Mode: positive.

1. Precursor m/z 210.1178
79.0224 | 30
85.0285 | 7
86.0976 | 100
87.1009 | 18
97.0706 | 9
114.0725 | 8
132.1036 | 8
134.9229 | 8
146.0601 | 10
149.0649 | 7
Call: Low-mass fragments fit 86.0976 C5H12N+. Formula candidates: C8H20NO3S+ 0.12. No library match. Observed at 0.9 min.

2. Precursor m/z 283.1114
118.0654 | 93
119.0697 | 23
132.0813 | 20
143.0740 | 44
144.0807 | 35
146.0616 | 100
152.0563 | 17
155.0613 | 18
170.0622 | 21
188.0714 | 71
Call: Formula candidates: C13H19N2O3S+ 0.28. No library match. Observed at 1.0 min.

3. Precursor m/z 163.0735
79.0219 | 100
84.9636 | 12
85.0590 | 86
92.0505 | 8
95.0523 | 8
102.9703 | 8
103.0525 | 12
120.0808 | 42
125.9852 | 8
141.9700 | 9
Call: Precursor loses C2H4O2 to 103.0525. No formula scored well. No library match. Observed at 1.0 min.

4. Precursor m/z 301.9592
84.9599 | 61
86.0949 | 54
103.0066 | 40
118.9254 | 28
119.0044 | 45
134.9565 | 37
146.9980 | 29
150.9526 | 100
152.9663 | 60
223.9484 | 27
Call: Low-mass fragments fit 86.0949 C5H12N+. No formula scored well. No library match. Observed at 1.0 min.

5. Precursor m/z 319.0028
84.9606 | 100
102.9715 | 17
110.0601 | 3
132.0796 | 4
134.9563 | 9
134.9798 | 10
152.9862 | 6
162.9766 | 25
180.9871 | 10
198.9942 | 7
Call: Likely inorganic or metal-containing ion. A better scan would help confirm this. Observed at 1.1 min.

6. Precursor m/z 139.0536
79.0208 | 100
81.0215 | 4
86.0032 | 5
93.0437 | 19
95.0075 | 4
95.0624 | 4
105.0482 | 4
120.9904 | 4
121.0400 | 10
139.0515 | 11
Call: C3H11N2O2S+; most likely C3H10N2O2S as [M+H]+. No structure assigned. A better scan would help confirm this. Observed at 1.1 min.
Assigned peaks: 79.0208 C2H7OS+ (loss of CH4N2O)

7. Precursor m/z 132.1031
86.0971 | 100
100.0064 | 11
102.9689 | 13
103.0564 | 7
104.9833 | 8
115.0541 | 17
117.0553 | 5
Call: C6H14NO2+; most likely C6H13NO2 as [M+H]+. No structure assigned. Observed at 1.2 min.
Structure candidates for C6H13NO2 [M+H]+, most likely first: Leucine, CC(C)CC(N)C(=O)O 18% | Isoleucine, CCC(C)C(N)C(=O)O 4% | not listed 78%
Assigned peaks: 86.0971 C5H12N+ (loss of CH2O2)

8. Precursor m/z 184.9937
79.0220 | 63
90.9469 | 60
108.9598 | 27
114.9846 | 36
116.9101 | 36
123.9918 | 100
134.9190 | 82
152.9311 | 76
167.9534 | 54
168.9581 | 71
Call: Likely inorganic or metal-containing ion. A better scan would help confirm this. Observed at 1.2 min.

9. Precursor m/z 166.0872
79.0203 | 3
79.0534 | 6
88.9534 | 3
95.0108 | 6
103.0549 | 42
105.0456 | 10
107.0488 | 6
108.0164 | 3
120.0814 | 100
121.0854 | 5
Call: C9H12NO2+; most likely C9H11NO2 as [M+H]+. No structure assigned. A better scan would help confirm this. Observed at 1.3 min.
Structure candidates for C9H11NO2 [M+H]+, most likely first: Phenylalanine, NC(Cc1ccccc1)C(=O)O 10% | not listed 90%
Assigned peaks: 79.0534 C6H7+ (loss of C3H5NO2) | 103.0549 C8H7+ (loss of CH5NO2) | 107.0488 C7H7O+ (loss of C2H5NO) | 120.0814 C8H10N+ (loss of CH2O2)

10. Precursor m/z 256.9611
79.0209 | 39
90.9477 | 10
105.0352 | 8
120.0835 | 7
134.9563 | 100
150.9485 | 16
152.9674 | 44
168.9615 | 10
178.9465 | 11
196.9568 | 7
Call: Likely inorganic or metal-containing ion. Observed at 1.3 min.

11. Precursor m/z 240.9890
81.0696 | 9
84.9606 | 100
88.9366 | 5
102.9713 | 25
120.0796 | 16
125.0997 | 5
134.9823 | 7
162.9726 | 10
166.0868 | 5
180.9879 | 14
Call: Likely inorganic or metal-containing ion. Observed at 1.4 min.

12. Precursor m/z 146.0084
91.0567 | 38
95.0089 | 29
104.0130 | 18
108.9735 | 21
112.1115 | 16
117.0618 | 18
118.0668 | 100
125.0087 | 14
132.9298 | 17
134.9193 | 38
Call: No formula scored well. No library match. Observed at 1.5 min.

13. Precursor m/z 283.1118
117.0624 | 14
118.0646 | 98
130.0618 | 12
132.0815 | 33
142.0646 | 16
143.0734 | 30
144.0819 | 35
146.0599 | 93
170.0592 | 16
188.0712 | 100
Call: Formula candidates: C13H19N2O3S+ 0.30. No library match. Observed at 1.5 min.

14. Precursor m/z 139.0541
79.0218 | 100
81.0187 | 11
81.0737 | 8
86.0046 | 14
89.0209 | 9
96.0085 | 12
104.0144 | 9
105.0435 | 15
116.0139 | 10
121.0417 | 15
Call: Formula candidates: C3H11N2O2S+ 0.09. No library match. Observed at 1.6 min.

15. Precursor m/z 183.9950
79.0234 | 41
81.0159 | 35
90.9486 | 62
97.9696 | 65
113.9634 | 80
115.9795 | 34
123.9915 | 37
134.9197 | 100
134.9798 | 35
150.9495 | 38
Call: Likely inorganic or metal-containing ion. A better scan would help confirm this. Observed at 1.7 min.

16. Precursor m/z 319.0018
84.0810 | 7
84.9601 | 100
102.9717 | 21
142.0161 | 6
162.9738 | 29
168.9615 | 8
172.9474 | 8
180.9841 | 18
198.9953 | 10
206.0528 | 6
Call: Likely inorganic or metal-containing ion. A better scan would help confirm this. Observed at 1.7 min.

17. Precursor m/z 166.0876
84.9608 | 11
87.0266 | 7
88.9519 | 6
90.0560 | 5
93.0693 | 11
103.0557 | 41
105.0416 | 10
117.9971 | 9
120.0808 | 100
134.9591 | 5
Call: C9H12NO2+; most likely C9H11NO2 as [M+H]+. No structure assigned. A better scan would help confirm this. Observed at 1.8 min.
Structure candidates for C9H11NO2 [M+H]+, most likely first: Phenylalanine, NC(Cc1ccccc1)C(=O)O 23% | Atrolactamide, CC(O)(C(N)=O)c1ccccc1 3% | not listed 74%
Assigned peaks: 90.0560 C3H8NO2+ (loss of C6H4) | 93.0693 C7H9+ (loss of C2H3NO2) | 103.0557 C8H7+ (loss of CH5NO2) | 120.0808 C8H10N+ (loss of CH2O2)

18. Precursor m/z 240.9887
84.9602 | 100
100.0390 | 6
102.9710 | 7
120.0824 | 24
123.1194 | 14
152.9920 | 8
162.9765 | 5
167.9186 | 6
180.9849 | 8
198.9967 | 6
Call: Likely inorganic or metal-containing ion. A better scan would help confirm this. Observed at 1.9 min.

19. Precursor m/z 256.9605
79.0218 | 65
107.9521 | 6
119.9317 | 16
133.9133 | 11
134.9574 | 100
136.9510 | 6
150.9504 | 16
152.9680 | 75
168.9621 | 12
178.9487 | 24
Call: Likely inorganic or metal-containing ion. Observed at 1.9 min.

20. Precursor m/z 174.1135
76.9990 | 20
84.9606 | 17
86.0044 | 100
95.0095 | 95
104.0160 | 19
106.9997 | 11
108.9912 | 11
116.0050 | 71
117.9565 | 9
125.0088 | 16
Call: Ion formula probably C8H16NO3+. A better scan would help confirm this. Much of the strong signal is not assigned to this ion. Observed at 2.1 min.

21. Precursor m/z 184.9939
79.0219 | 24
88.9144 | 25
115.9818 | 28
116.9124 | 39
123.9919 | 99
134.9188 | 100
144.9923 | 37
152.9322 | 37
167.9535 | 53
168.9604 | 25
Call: Likely inorganic or metal-containing ion. A better scan would help confirm this. Observed at 2.2 min.

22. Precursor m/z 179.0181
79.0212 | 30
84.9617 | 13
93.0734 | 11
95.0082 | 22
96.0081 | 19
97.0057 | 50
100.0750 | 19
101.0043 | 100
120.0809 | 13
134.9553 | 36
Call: No formula scored well. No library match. Observed at 2.2 min.

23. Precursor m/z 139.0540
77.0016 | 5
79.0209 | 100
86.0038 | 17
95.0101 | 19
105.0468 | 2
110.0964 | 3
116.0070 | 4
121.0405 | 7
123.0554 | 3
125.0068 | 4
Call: Formula candidates: C3H11N2O2S+ 0.40. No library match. Observed at 2.2 min.

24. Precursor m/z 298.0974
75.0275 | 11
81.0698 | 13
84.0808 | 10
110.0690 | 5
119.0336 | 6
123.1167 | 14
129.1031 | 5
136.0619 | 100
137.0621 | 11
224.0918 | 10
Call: [M+H]+ of C11H15N5O3S; a weak lead is 5'-methylthioadenosine, CSCC1OC(n2cnc3c(N)ncnc32)C(O)C1O or something close to it. Observed at 2.3 min.
Structure candidates for C11H15N5O3S [M+H]+, most likely first: 5'-methylthioadenosine, CSCC1OC(n2cnc3c(N)ncnc32)C(O)C1O 25% | CSC1C(O)C(CO)OC1n1cnc2c(N)ncnc21 7% | CC1(n2cnc3c(N)ncnc32)OC(CO)C(O)C1S 5% | CSC1C(CO)OC(n2cnc3c(N)ncnc32)C1O 3% | not listed 60%
Assigned peaks: 75.0275 C3H7S+ | 81.0698 C6H9+ | 84.0808 C5H10N+ | 129.1031 C6H13N2O+ | 136.0619 C5H6N5+

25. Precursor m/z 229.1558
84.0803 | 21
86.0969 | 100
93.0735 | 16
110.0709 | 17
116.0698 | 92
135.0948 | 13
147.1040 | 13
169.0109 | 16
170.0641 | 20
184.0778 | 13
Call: C11H21N2O3+; most likely C11H20N2O3 as [M+H]+. No structure assigned. Observed at 2.3 min.
Structure candidates for C11H20N2O3 [M+H]+, most likely first: H-Ile-Pro-OH, CCC(C)C(N)C(=O)N1CCCC1C(=O)O 14% | Leucylproline, CC(C)CC(N)C(=O)N1CCCC1C(=O)O 9% | not listed 77%
Assigned peaks: 84.0803 C5H10N+ | 86.0969 C5H12N+ | 116.0698 C5H10NO2+

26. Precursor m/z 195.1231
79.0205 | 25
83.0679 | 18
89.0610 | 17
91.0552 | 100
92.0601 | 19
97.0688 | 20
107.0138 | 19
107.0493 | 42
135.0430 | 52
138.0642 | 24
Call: Ion formula probably C11H16NO2+. What was isolated is the M+1 isotope of that ion. Observed at 2.3 min.

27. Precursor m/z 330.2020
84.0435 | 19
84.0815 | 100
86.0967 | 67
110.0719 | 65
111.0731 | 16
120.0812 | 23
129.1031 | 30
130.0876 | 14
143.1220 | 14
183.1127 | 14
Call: Low-mass fragments fit 86.0967 C5H12N+, 84.0815 C5H10N+. Formula candidates: C15H28N3O5+ 0.10. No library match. Observed at 2.4 min.

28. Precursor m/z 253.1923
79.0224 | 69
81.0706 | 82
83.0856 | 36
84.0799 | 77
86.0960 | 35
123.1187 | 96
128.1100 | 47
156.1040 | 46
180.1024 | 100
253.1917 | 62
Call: C14H25N2O2+; most likely C14H24N2O2 as [M+H]+. No structure assigned. A better scan would help confirm this. Observed at 2.4 min.
Structure candidates for C14H24N2O2 [M+H]+, most likely first: CC1CC(=O)N(C2CC(C)(C)NC(C)(C)C2)C1=O 19% | 1-(2,2,6,6-tetramethylpiperidin-4-yl)piperidine-2,6-dione, CC1(C)CC(N2C(=O)CCCC2=O)CC(C)(C)N1 17% | not listed 64%
Assigned peaks: 81.0706 C6H9+ | 83.0856 C6H11+ | 84.0799 C5H10N+ | 86.0960 C5H12N+ | 123.1187 C9H15+ | 156.1040 C8H14NO2+ (loss of C6H11N) | 180.1024 C10H14NO2+ (loss of C4H11N) | 253.1917 C14H25N2O2+ precursor

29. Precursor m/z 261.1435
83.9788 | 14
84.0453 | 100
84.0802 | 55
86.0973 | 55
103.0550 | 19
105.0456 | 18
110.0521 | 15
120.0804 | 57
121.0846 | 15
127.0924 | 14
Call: [M+H]+ of C11H20N2O5; a weak lead is gamma-Glutamylleucine, CC(C)CC(NC(=O)CCC(N)C(=O)O)C(=O)O or something close to it. Class: Carboxylic acids and derivatives. A better scan would help confirm this. Observed at 2.4 min.
Structure candidates for C11H20N2O5 [M+H]+, most likely first: gamma-Glutamylleucine, CC(C)CC(NC(=O)CCC(N)C(=O)O)C(=O)O 26% | gamma-Glu-Ile, CCC(C)C(NC(=O)CCC(N)C(=O)O)C(=O)O 6% | Glu-Leu, CC(C)CC(NC(=O)C(N)CCC(=O)O)C(=O)O 3% | not listed 65%
Assigned peaks: 84.0453 C4H6NO+ | 84.0802 C5H10N+ | 86.0973 C5H12N+ | 103.0550 C8H7+ | 105.0456 C6H5N2+ | 120.0804 C8H10N+

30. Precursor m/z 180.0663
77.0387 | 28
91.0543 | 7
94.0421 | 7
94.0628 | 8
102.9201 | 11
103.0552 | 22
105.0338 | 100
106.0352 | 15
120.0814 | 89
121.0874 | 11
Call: [M+H]+ of C9H9NO3, probably Hippuric acid, O=C(O)CNC(=O)c1ccccc1. Observed at 2.4 min.
Structure candidates for C9H9NO3 [M+H]+, most likely first: Hippuric acid, O=C(O)CNC(=O)c1ccccc1 73% | not listed 27%
Assigned peaks: 77.0387 C6H5+ phenyl | 91.0543 C7H7+ (loss of C2H3NO3) | 103.0552 C8H7+ (loss of CH3NO3) | 105.0338 C7H5O+ benzoyl

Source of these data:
Organism: Mus musculus
Acquired on: maXis
Study design: Mice were infected with Leishmania major in the footpad, and infected and uninfected footpad tissue was collected to profile host metabolite changes in cutaneous leishmaniasis. Tissue was extracted with aqueous and organic solvents and analysed by untargeted LC-MS/MS.
Material: footpad tissue
Project: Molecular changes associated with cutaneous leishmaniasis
Tags: Leishmania major, cutaneous leishmaniasis, footpads, cell culture, parasite
Repository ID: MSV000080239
